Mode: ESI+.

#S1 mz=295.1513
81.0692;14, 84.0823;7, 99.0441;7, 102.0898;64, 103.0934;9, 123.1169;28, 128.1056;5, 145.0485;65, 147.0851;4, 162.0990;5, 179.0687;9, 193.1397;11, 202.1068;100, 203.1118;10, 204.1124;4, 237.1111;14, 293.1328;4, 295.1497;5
By mass alone: 123.1169 C9H15+, 99.0441 C5H7O2+, 81.0692 C6H9+. Retention time: 145 s.

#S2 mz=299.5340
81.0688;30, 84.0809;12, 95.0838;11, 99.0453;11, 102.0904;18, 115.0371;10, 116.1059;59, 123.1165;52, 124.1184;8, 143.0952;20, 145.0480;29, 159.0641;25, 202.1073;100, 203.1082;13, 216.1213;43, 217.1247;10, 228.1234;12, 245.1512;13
By mass alone: 84.0809 C5H10N+, 81.0688 C6H9+. Retention time: 168 s.

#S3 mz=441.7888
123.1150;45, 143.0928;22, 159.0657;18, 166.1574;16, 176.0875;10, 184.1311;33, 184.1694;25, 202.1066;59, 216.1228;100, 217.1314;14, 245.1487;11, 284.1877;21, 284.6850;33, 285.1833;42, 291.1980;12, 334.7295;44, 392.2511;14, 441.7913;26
By mass alone: 159.0657 C8H7N4+. Retention time: 160 s.

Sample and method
Instrument: impact HD
Study design: Diverse fungal isolates were grown on a Cheerios-based medium and their extracts profiled by LC-MS/MS for GNPS molecular networking. Runs include fungal samples, medium controls, blanks and pooled QC.
Preparation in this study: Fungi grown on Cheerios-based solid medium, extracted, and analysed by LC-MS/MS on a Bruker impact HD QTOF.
This injection: run type: medium control; material: fungal culture extract; medium: Cheerios-based medium
Study: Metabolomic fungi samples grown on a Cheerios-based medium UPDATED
Keywords: Metabolomic, fungi, Microbes, Cheerios
